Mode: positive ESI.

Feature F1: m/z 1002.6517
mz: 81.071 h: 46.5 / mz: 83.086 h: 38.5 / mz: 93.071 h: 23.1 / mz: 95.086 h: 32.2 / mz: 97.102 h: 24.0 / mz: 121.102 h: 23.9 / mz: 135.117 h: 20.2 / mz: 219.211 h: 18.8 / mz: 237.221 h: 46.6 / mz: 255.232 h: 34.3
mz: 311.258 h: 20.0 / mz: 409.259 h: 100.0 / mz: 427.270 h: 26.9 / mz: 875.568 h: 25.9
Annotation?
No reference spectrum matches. Formula: undetermined. By mass alone: 135.117 C10H15+, 121.102 C9H13+, 97.102 C7H13+, 95.086 C7H11+, 93.071 C7H9+. CE 27.5.

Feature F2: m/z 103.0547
mz: 50.016 h: 1.0 / mz: 51.024 h: 3.8 id: C4H3+ (C4H4 lost) / mz: 53.040 h: 30.1 id: C4H5+ (C4H2 lost) / mz: 55.019 h: 0.9 / mz: 77.039 h: 5.9 id: C6H5+ (C2H2 lost) / mz: 81.034 h: 2.2 / mz: 95.050 h: 37.7 / mz: 103.055 h: 100.0 id: C8H7+ precursor
Annotation?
The ion is C8H7+. CE 27.5.

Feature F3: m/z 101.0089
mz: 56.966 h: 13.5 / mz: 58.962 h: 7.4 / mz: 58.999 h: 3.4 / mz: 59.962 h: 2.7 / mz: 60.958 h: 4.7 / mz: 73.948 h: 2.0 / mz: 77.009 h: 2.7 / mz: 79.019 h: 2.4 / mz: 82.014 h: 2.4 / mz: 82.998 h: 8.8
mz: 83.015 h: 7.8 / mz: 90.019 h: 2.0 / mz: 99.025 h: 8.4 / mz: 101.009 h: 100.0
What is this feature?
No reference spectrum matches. Formula: undetermined. Neutral losses: H2O to 82.998, C2H2O to 58.999, C3H6 to 58.962. CE 27.5.

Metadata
Species named by the depositors: Nephrolepis auriculata
MS platform: Q Exactive
Dataset: Reference metabolome of Nephrolepis auriculata, several tissues, redundant spectra removed
